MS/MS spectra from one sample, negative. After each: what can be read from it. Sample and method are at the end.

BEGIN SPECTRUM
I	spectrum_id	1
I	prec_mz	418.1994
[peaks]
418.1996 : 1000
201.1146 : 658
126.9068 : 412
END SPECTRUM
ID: Likely formula C22H25N7O2 ([M-H]-, ion C22H24N7O2-). This scan alone may not settle the call. Confidence 0.71. Elutes at 5.4 min.
Assigned peaks: m/z 201.1146 C11H13N4-; m/z 418.1996 C22H24N7O2- precursor
Candidates for C22H25N7O2 [M-H]-, with the chance of each: Cn1cc(-c2[nH]c3cc(NC(=O)C(N)C4CCCCC4)cc4c3c2C=NNC4=O)cn1: 0.28; none of these: 0.72

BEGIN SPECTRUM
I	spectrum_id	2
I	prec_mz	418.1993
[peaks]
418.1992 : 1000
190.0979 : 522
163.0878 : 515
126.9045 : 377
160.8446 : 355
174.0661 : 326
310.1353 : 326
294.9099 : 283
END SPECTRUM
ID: Likely formula C22H25N7O2 ([M-H]-, ion C22H24N7O2-). This scan alone may not settle the call. Confidence 0.71. Elutes at 5.4 min.
Assigned peaks: m/z 163.0878 C9H11N2O-; m/z 174.0661 C7H6N6-•; m/z 190.0979 C10H12N3O-; m/z 418.1992 C22H24N7O2- precursor
Candidates for C22H25N7O2 [M-H]-, with the chance of each: Cn1cc(-c2[nH]c3cc(NC(=O)C(N)C4CCCCC4)cc4c3c2C=NNC4=O)cn1: 0.28; none of these: 0.72

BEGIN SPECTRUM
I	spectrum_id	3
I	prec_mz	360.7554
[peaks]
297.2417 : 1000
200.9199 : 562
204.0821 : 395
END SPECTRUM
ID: Reads as inorganic or metal-containing ion. This scan alone may not settle the call. Confidence 0.78. Elutes at 6.0 min.

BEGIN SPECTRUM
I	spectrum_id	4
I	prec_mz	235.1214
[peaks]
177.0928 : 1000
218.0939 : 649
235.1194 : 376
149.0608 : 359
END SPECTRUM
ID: Tentative composition C11H15N4O2-. This scan alone may not settle the call. Confidence 0.77. Elutes at 6.3 min.
Assigned peaks: m/z 149.0608 C9H9O2- loss of C2H6N4; m/z 218.0939 C11H12N3O2- loss of NH3; m/z 235.1194 C11H15N4O2- precursor

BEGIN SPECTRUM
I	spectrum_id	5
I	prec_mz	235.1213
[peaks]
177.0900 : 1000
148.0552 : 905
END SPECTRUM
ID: Tentative composition C11H15N4O2-. This scan alone may not settle the call. Confidence 0.77. Elutes at 6.3 min.
Assigned peaks: m/z 177.0900 C9H11N3O-•

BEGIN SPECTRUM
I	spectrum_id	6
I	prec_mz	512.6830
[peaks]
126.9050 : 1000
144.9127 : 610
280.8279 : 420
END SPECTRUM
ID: Reads as inorganic or metal-containing ion. Confidence 0.80. Elutes at 6.8 min.

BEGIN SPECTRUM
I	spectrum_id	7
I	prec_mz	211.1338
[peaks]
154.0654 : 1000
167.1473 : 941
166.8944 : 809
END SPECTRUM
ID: Likely formula C12H20O3 ([M-H]-, ion C12H19O3-). Much of the strong signal is not assigned to this ion. Elutes at 6.8 min.

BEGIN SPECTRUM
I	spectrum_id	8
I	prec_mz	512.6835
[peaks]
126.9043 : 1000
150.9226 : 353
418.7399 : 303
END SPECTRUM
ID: Reads as inorganic or metal-containing ion. This scan alone may not settle the call. Confidence 0.78. Elutes at 6.8 min.

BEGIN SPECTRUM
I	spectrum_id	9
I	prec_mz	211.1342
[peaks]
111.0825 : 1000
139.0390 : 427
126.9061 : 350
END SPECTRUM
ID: Likely formula C12H20O3 ([M-H]-, ion C12H19O3-). This scan alone may not settle the call. Confidence 0.92. Elutes at 6.8 min.
Assigned peaks: m/z 111.0825 C7H11O- loss of C5H8O2
Candidates for C12H20O3 [M-H]-, with the chance of each: 3,4-ditert-butyloxolane-2,5-dione, CC(C)(C)C1C(=O)OC(=O)C1C(C)(C)C: 0.12; none of these: 0.88

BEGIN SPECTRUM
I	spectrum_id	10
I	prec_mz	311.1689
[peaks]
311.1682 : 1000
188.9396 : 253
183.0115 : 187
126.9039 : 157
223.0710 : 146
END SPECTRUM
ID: Ion formula C17H27O3S-; adduct and structure open. This scan alone may not settle the call. Elutes at 6.9 min.

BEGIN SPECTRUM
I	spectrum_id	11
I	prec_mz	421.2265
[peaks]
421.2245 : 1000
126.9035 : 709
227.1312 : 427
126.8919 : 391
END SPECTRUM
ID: Tentative composition C20H37O7S-. This scan alone may not settle the call. Much of the strong signal is not assigned to this ion. Elutes at 7.2 min.

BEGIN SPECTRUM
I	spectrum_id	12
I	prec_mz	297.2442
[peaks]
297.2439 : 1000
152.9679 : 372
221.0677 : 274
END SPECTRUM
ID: Ion formula C18H33O3-; adduct and structure open. This scan alone may not settle the call. Elutes at 7.6 min.

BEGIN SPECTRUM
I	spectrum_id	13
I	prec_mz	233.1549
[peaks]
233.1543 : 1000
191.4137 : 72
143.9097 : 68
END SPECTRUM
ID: Ion formula C15H21O2-; adduct and structure open. This scan alone may not settle the call. Elutes at 7.9 min.

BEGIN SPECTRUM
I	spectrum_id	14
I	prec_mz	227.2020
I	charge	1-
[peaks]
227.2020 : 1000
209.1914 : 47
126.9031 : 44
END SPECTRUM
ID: Ion formula C14H27O2-; adduct and structure open. Confidence 0.98. Elutes at 7.9 min.
Assigned peaks: m/z 209.1914 C14H25O- loss of H2O; m/z 227.2020 C14H27O2- precursor

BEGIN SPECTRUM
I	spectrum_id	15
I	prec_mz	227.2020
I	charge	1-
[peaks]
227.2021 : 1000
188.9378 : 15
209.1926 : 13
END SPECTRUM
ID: Ion formula C14H27O2-; adduct and structure open. This scan alone may not settle the call. Elutes at 8.0 min.

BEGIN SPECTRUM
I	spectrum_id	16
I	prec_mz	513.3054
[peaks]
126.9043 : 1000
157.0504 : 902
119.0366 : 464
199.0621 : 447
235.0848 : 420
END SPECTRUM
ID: Tentative composition C25H46NaO9-. This ion alone may not settle the call. Much of the strong signal is not assigned to this ion. Elutes at 8.0 min.

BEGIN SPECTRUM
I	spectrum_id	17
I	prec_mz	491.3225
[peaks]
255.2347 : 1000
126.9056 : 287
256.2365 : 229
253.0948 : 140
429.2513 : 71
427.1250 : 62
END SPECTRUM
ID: Tentative composition C25H47O9-. This scan alone may not settle the call. Elutes at 8.0 min.

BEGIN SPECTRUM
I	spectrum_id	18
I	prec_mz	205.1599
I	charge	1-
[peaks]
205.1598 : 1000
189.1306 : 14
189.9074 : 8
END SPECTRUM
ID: Ion formula C14H21O-; adduct and structure open. This scan alone may not settle the call. Elutes at 8.3 min.

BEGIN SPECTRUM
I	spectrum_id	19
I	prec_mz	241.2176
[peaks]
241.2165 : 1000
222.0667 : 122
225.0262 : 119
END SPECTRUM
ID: Tentative composition C15H29O2-. This scan alone may not settle the call. Elutes at 8.3 min.

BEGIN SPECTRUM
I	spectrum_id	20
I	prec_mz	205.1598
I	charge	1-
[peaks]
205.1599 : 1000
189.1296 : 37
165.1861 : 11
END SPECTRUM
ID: Likely formula C14H22O ([M-H]-, ion C14H21O-). This scan alone may not settle the call. Confidence 0.93. Elutes at 8.3 min.
Assigned peaks: m/z 189.1296 C13H17O- loss of CH4; m/z 205.1599 C14H21O- precursor
Candidates for C14H22O [M-H]-, with the chance of each: 2,4-di-tert-Butylphenol, CC(C)(C)c1ccc(O)c(C(C)(C)C)c1: 0.30; 2,6-Di-tert-butylphenol, CC(C)(C)c1cccc(C(C)(C)C)c1O: 0.17; 2,5-Di-tert-butylphenol, CC(C)(C)c1ccc(C(C)(C)C)c(O)c1: 0.15; 3,5-Di-tert-butylphenol, CC(C)(C)c1cc(O)cc(C(C)(C)C)c1: 0.07; 3,4-ditert-butylphenol, CC(C)(C)c1ccc(O)cc1C(C)(C)C: 0.03; none of these: 0.28

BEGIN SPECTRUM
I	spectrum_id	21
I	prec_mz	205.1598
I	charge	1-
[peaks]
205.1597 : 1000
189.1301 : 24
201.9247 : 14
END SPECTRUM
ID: Ion formula C14H21O-; adduct and structure open. This scan alone may not settle the call. Elutes at 8.3 min.

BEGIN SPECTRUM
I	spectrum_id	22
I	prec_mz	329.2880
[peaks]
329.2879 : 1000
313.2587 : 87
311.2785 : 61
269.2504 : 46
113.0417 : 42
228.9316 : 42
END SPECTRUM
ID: Tentative composition C20H41OS-. This scan alone may not settle the call. Elutes at 8.4 min.

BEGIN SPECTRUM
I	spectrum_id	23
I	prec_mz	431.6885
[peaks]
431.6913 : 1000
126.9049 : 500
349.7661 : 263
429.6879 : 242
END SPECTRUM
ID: Reads as inorganic or metal-containing ion. This scan alone may not settle the call. Confidence 0.78. Elutes at 8.5 min.

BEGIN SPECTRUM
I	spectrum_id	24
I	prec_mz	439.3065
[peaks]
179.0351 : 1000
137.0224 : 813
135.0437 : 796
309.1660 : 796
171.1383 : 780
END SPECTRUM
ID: Ion formula C25H43O6-; adduct and structure open. This scan alone may not settle the call. Elutes at 8.5 min.

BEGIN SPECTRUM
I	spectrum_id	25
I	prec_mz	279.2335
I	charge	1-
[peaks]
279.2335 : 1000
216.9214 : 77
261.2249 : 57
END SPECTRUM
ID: Ion formula C18H31O2-; adduct and structure open. This scan alone may not settle the call. Elutes at 8.5 min.

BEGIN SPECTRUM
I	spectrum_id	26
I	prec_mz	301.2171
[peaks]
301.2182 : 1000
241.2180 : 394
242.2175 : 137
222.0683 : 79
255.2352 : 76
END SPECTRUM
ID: Likely formula C20H30O2 ([M-H]-, ion C20H29O2-). Elutes at 8.6 min.

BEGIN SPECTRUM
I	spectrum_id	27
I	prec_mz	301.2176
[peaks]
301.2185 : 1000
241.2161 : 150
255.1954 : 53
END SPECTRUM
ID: Ion formula C20H29O2-; adduct and structure open. This scan alone may not settle the call. Elutes at 8.6 min.

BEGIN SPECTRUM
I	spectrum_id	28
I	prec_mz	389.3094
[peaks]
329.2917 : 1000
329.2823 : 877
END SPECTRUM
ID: Tentative composition C22H45O3S-. This ion alone may not settle the call. Much of the strong signal is not assigned to this ion. Elutes at 8.6 min.

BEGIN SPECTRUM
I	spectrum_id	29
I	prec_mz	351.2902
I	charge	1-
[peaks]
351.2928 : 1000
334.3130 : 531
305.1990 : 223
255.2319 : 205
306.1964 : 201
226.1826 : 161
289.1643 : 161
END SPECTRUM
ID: Tentative composition C22H39O3-. This scan alone may not settle the call. Much of the strong signal is not assigned to this ion. Elutes at 8.8 min.

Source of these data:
Organism: Asparagopsis taxiformis
MS platform: Bruker timsTOF
Sample metadata: time: Summer; sampling year: 2022; material: gametophyte thalli; sample source: sample; site: Shikmona; fractiontype: B'
Study: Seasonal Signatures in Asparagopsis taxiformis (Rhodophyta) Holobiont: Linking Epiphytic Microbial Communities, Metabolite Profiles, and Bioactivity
